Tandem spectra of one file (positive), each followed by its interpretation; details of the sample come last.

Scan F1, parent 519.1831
519.1803 = 11 <C24H32NaO11+ precursor> / 487.1200 = 1 / 475.1933 = 5 <C23H32NaO9+ (loss of CO2)> / 469.1097 = 4 / 441.1143 = 2 / 433.1824 = 3 / 385.0892 = 6 <C18H18NaO8+> / 321.0963 = 4 / 271.1301 = 7 <C15H20NaO3+> / 270.1218 = 2 / 211.1691 = 28 <C13H23O2+> / 195.0651 = 100 <C10H11O4+> / 193.1586 = 26 <C13H21O+> / 177.0544 = 7 <C10H9O3+> / 175.1480 = 18 <C13H19+> / 163.0753 = 4 / 151.1480 = 2 / 151.1116 = 1 / 149.1323 = 2 / 137.0960 = 3 / 135.1168 = 31 <C10H15+> / 133.1011 = 5 <C10H13+> / 133.0648 = 8 <C9H9O+> / 131.0492 = 12 <C9H7O+> / 123.1171 = 1 / 123.0807 = 3 / 121.1013 = 3 / 119.0857 = 13 <C9H11+> / 109.1015 = 18 <C8H13+> / 107.0858 = 3 / 105.0702 = 3 / 103.0545 = 2 / 95.0860 = 4 <C7H11+> / 85.0290 = 3 / 83.0497 = 1 / 81.0704 = 1
Annotation: C24H32NaO11+; most likely C24H32O11 as [M+Na]+. No structure assigned. A better scan would help confirm this. It comes off at 3.4 min.

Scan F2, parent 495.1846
495.1833 = 100 <C22H32NaO11+ precursor> / 451.1935 = 45 <C21H32NaO9+ (loss of CO2)> / 433.1826 = 5 <C21H30NaO8+ (loss of CH2O3)> / 409.1828 = 16 <C19H30NaO8+ (loss of C3H2O3)> / 391.1712 = 1 / 271.0414 = 1 / 247.1304 = 10 <C13H20NaO3+> / 246.1224 = 2 / 225.0503 = 2 / 212.0997 = 22 / 211.0963 = 21 <C11H15O4+> / 198.0846 = 1 / 197.0805 = 1 / 196.0681 = 1 / 195.0652 = 2 <C10H11O4+> / 194.0893 = 4 / 193.0859 = 3 <C11H13O3+> / 180.0731 = 1 / 179.0703 = 1 / 166.0942 = 6 / 165.0909 = 8 <C10H13O2+> / 152.0784 = 1 / 151.0757 = 1 / 134.0681 = 1 / 133.0648 = 2 / 126.0632 = 1 / 125.0598 = 3 <C7H9O2+> / 109.0280 = 1 / 107.0496 = 1 / 106.0736 = 2 / 105.0702 = 3 <C8H9+> / 85.0286 = 1 / 79.0545 = 1
Annotation: Ion formula probably C22H32NaO11+. It comes off at 3.4 min.

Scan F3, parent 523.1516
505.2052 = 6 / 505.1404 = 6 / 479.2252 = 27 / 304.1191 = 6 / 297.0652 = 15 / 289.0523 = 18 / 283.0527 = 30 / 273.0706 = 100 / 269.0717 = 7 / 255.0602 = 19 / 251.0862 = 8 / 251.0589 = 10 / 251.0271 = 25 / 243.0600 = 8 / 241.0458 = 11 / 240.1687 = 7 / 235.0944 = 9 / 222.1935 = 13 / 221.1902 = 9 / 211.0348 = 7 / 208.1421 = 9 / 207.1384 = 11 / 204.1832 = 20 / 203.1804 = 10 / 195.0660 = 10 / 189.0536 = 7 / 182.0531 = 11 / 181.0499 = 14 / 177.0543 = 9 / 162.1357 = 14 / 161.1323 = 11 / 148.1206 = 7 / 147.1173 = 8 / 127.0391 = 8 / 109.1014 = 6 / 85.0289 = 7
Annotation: Small ions: 161.1323 C12H17+, 147.1173 C11H15+, 127.0391 C6H7O3+, 109.1014 C8H13+, 85.0289 C4H5O2+. It comes off at 3.5 min.

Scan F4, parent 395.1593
395.1594 = 18 <C22H23N2O5+ precursor> / 363.0866 = 5 / 303.0644 = 2 / 290.1016 = 4 / 266.1018 = 1 / 262.1075 = 4 <C14H16NO4+> / 233.1529 = 3 / 233.0796 = 1 / 215.1430 = 3 / 215.0705 = 2 / 208.0968 = 100 <C11H14NO3+> / 203.0701 = 2 / 199.1482 = 1 / 190.0863 = 4 / 189.0544 = 2 / 188.0705 = 98 <C11H10NO2+> / 187.1488 = 1 / 177.0546 = 2 / 170.0603 = 4 <C11H8NO+> / 161.0959 = 1 / 146.0600 = 63 <C9H8NO+> / 145.1008 = 1 / 144.0807 = 10 <C10H10N+> / 144.0444 = 1 / 127.0390 = 1 / 118.0654 = 8 <C8H8N+> / 111.1171 = 1 / 85.0289 = 3
Annotation: C22H23N2O5+; most likely C22H22N2O5 as [M+H]+. No structure assigned. It comes off at 3.5 min.

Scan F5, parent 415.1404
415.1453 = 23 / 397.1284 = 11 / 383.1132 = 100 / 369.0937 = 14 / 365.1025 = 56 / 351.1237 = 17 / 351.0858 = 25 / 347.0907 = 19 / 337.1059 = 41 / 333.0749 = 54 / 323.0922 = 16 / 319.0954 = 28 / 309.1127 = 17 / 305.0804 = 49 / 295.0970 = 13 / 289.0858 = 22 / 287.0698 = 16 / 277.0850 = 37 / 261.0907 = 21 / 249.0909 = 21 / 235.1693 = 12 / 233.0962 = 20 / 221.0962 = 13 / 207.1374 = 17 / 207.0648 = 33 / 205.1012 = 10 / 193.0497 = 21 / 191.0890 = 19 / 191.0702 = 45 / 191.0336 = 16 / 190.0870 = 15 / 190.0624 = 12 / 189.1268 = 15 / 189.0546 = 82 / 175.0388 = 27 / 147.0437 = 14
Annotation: Likely calcium adduct ion: CaC16H27N2O8+. It comes off at 3.5 min.

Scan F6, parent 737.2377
737.2409 = 100 <C36H42NaO15+ precursor> / 728.2787 = 1 / 693.0132 = 1 / 541.1674 = 3 <C26H30NaO11+> / 539.1522 = 1 <C26H28NaO11+> / 527.1564 = 2 <C27H27O11+> / 485.1415 = 3 <C23H26NaO10+> / 361.1348 = 1 <C12H25O12+> / 361.0888 = 13 <C16H18NaO8+> / 345.0966 = 2 <C18H17O7+> / 319.0807 = 2 / 294.0957 = 1 / 289.0681 = 5 <C13H14NaO6+> / 278.0656 = 4 / 273.0731 = 1 / 259.0578 = 4 <C12H12NaO5+> / 217.0471 = 18 <C10H10NaO4+> / 208.0617 = 1 / 207.0661 = 1 / 195.0662 = 1 <C10H11O4+> / 181.0500 = 1 <C9H9O4+> / 173.0572 = 3 <C9H10NaO2+> / 172.0496 = 1 / 145.0470 = 1 / 101.8653 = 1 / 100.9779 = 1 / 85.0292 = 1 <C4H5O2+>
Annotation: C36H42NaO15+; most likely C36H42O15 as [M+Na]+. No structure assigned. It comes off at 3.5 min.

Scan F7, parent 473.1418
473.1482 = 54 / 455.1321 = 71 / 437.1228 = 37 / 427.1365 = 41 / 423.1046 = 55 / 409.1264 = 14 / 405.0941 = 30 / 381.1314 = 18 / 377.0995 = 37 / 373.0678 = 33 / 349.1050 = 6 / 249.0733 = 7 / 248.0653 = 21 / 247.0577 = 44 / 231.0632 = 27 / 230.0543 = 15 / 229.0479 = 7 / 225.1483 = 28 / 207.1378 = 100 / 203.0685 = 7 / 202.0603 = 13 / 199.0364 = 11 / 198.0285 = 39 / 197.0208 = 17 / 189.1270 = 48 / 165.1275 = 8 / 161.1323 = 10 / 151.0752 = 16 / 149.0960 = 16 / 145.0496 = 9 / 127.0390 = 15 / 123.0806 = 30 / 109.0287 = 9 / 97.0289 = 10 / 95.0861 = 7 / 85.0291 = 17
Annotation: Ranked ion formulas (unconfirmed): C22H26NaO10+ (94% of fragment height). The first would be C22H26O10 as [M+Na]+. If C22H26NaO10+: main product ions: 455.1321 C22H24NaO9+, 427.1365 C21H24NaO8+, 409.1264 C21H22NaO7+, 381.1314 C20H22NaO6+, 349.1050 C19H18NaO5+, 249.0733 C11H14NaO5+, 247.0577 C11H12NaO5+, 231.0632 C11H12NaO4+, 229.0479 C11H10NaO4+, 225.1483 C13H21O3+, 207.1378 C13H19O2+, 203.0685 C10H12NaO3+, 199.0364 C10H8NaO3+, 197.0208 C10H6NaO3+, 189.1270 C13H17O+, 165.1275 C11H17O+, 161.1323 C12H17+, 151.0752 C9H11O2+, 149.0960 C10H13O+, 145.0496 C6H9O4+, 127.0390 C6H7O3+, 123.0806 C8H11O+, 109.0287 C6H5O2+, 97.0289 C5H5O2+, 95.0861 C7H11+, 85.0291 C4H5O2+. Losses from the precursor: H2O to 455.1321, 2 H2O to 437.1228, CH2O2 to 427.1365, CH2O2 + H2O to 409.1264. It comes off at 3.5 min.

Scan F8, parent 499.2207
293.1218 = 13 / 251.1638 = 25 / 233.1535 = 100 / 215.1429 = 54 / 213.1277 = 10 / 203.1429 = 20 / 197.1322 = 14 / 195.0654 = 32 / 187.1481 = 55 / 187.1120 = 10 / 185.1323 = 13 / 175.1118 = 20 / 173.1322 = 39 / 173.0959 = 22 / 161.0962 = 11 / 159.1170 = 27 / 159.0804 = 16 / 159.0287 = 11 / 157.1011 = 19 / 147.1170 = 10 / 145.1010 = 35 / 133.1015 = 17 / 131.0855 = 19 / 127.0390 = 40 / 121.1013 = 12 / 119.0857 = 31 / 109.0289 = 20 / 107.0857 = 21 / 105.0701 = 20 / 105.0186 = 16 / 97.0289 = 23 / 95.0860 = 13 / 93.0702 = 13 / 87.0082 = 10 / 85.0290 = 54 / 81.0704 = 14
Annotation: Ranked ion formulas (unconfirmed): C21H41O9P2+ (100% of fragment height). Small ions: 173.1322 C13H17+, 159.1170 C12H15+, 157.1011 C12H13+, 147.1170 C11H15+, 145.1010 C11H13+, 133.1015 C10H13+, 131.0855 C10H11+, 127.0390 C6H7O3+, 121.1013 C9H13+, 119.0857 C9H11+, 109.0289 C6H5O2+, 107.0857 C8H11+, 105.0701 C8H9+, 105.0186 C3H5O4+, 97.0289 C5H5O2+, 95.0860 C7H11+, 93.0702 C7H9+, 87.0082 C3H3O3+, 85.0290 C4H5O2+, 81.0704 C6H9+. It comes off at 3.6 min.

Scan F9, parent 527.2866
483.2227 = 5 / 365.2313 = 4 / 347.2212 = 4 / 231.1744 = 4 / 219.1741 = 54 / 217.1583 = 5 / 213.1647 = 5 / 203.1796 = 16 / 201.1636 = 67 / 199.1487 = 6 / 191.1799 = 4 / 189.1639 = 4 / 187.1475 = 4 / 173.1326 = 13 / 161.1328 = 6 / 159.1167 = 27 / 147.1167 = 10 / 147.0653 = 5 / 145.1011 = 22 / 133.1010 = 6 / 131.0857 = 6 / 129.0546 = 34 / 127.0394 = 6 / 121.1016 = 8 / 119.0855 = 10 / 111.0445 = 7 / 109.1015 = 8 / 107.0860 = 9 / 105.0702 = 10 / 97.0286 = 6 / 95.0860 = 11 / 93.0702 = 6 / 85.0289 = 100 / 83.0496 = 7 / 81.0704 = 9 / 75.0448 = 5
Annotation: Ranked ion formulas (unconfirmed): C27H43O10+ (100% of fragment height). Small ions: 173.1326 C13H17+, 161.1328 C12H17+, 159.1167 C12H15+, 147.1167 C11H15+, 145.1011 C11H13+, 133.1010 C10H13+, 131.0857 C10H11+, 129.0546 C6H9O3+, 127.0394 C6H7O3+, 121.1016 C9H13+, 119.0855 C9H11+, 111.0445 C6H7O2+, 109.1015 C8H13+, 107.0860 C8H11+, 105.0702 C8H9+, 97.0286 C5H5O2+, 95.0860 C7H11+, 93.0702 C7H9+, 85.0289 C4H5O2+, 83.0496 C5H7O+, 81.0704 C6H9+. It comes off at 3.6 min.

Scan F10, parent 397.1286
397.1303 = 10 <C22H21O7+ precursor> / 379.1175 = 9 <C22H19O6+ (loss of H2O)> / 365.1017 = 59 <C21H17O6+ (loss of CH4O)> / 351.0859 = 5 <C20H15O6+ (loss of C2H6O)> / 347.0914 = 33 <C21H15O5+ (loss of CH6O2)> / 337.1072 = 8 <C20H17O5+ (loss of C2H4O2)> / 333.0754 = 16 <C20H13O5+ (loss of C2H8O2)> / 319.0956 = 29 / 315.0649 = 7 <C20H11O4+ (loss of C2H10O3)> / 305.0805 = 27 <C19H13O4+ (loss of C3H8O3)> / 291.1013 = 7 <C19H15O3+> / 287.0701 = 16 <C19H11O3+> / 277.0854 = 26 / 263.0710 = 5 <C17H11O3+> / 259.0753 = 13 <C18H11O2+> / 249.0913 = 11 <C17H13O2+> / 235.1692 = 32 / 235.0756 = 4 <C16H11O2+> / 231.0805 = 7 <C17H11O+> / 221.0960 = 6 <C16H13O+> / 217.1590 = 13 / 207.0649 = 23 <C11H11O4+> / 204.0784 = 4 / 203.0700 = 17 <C12H11O3+> / 199.1483 = 4 / 193.0492 = 14 <C10H9O4+> / 191.0702 = 39 <C11H11O3+> / 190.0624 = 12 <C11H10O3+•> / 189.0546 = 100 <C11H9O3+> / 187.0396 = 7 <C11H7O3+> / 177.0546 = 4 <C10H9O3+> / 175.0386 = 18 <C10H7O3+> / 161.0598 = 3 / 159.0441 = 10 <C10H7O2+> / 147.0437 = 9 <C9H7O2+> / 85.0290 = 6 <C4H5O2+>
Annotation: C22H21O7+; most likely C22H20O7 as [M+H]+. No structure assigned. It comes off at 3.7 min.
Ranked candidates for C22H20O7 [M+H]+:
- Preussomerin YT2, COC1CCC23Oc4cccc5c4C(Oc4ccc(O)c1c42)(O3)C(OC)CC5=O, p=23%
- COc1cccc2c1C(=O)CC(OC)C21OC2c3c1ccc(O)c3C(O)C1OC21, p=5%
- none of these, p=72%

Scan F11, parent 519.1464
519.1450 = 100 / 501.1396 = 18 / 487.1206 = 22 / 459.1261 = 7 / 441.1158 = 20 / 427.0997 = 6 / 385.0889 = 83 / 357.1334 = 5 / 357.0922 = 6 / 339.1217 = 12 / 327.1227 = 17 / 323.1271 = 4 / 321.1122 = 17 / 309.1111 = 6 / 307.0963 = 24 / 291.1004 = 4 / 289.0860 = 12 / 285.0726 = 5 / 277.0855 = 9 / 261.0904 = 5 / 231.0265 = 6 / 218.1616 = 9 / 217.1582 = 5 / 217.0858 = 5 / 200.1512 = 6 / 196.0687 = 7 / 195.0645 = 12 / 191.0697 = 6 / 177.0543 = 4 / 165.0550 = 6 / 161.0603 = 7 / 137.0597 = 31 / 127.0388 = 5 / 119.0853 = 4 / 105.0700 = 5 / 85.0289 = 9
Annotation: Likely metal adduct ion. It comes off at 3.7 min.

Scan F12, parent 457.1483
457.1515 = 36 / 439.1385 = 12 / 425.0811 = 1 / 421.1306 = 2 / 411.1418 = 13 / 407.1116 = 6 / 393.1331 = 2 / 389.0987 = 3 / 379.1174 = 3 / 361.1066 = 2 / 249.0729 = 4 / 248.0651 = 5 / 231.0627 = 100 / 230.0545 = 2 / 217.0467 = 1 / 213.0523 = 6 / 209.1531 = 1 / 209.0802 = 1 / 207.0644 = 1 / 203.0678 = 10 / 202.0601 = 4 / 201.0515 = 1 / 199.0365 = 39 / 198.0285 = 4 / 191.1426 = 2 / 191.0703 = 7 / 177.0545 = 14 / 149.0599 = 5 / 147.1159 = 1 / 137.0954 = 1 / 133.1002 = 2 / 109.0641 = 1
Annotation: Ranked ion formulas (unconfirmed): C23H22N4NaO5+ (91% of fragment height). Losses from the precursor: H2O to 439.1385. It comes off at 3.7 min.

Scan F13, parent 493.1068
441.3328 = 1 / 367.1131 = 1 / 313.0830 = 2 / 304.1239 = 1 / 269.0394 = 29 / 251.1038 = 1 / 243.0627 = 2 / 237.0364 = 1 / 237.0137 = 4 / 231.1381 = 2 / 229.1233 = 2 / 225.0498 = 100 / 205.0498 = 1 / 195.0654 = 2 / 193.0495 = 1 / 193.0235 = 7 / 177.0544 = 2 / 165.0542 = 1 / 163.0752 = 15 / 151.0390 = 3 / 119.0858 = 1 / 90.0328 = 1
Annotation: Unknown. It comes off at 3.7 min.

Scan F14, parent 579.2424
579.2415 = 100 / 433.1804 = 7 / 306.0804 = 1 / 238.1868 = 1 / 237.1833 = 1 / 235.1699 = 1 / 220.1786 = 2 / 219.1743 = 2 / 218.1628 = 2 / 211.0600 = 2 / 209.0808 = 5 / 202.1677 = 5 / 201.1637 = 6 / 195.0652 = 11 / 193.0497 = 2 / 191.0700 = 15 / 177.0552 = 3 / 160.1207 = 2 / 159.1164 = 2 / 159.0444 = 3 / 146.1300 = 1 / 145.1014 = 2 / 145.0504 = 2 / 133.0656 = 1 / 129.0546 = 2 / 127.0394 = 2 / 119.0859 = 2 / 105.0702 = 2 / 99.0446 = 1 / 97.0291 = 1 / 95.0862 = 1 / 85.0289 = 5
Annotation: Small ions: 145.1014 C11H13+, 129.0546 C6H9O3+, 127.0394 C6H7O3+, 119.0859 C9H11+, 105.0702 C8H9+, 99.0446 C5H7O2+, 97.0291 C5H5O2+, 95.0862 C7H11+, 85.0289 C4H5O2+. It comes off at 3.7 min.

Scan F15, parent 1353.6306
485.3260 = 39 <C30H45O5+> / 467.3159 = 53 <C30H43O4+> / 449.3047 = 40 <C30H41O3+> / 437.3061 = 19 <C29H41O3+> / 423.3269 = 23 <C29H43O2+> / 421.3105 = 26 <C29H41O2+> / 405.3159 = 20 <C29H41O+> / 403.2993 = 22 <C29H39O+> / 279.1073 = 32 <C11H19O8+> / 243.0862 = 16 <C11H15O6+> / 231.1745 = 17 <C16H23O+> / 225.0754 = 28 <C11H13O5+> / 217.1582 = 17 <C15H21O+> / 213.1638 = 20 <C16H21+> / 205.1586 = 17 <C14H21O+> / 203.1430 = 57 <C14H19O+> / 201.1635 = 58 <C15H21+> / 199.1484 = 21 <C15H19+> / 189.1273 = 22 <C13H17O+> / 187.1480 = 77 <C14H19+> / 185.1325 = 18 <C14H17+> / 175.1479 = 20 <C13H19+> / 173.1327 = 21 <C13H17+> / 159.1168 = 24 <C12H15+> / 145.1012 = 23 <C11H13+> / 133.1010 = 21 <C10H13+> / 129.0546 = 42 <C6H9O3+> / 119.0858 = 23 <C9H11+> / 115.0393 = 40 <C5H7O3+> / 111.0443 = 60 <C6H7O2+> / 107.0857 = 16 <C8H11+> / 97.0288 = 68 <C5H5O2+> / 95.0859 = 25 <C7H11+> / 95.0496 = 20 <C6H7O+> / 85.0289 = 100 <C4H5O2+> / 83.0497 = 44 <C5H7O+>
Annotation: Ion formula probably C63H101O31+. It comes off at 3.7 min.

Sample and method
Sample origin: Stachytarpheta cayennensis
MS platform: Q Exactive
Method: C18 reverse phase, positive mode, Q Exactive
Latitude and longitude as deposited: 21.64 N, 158.05 W
Extract: methanol-water (4:1)
Material: plant
Project: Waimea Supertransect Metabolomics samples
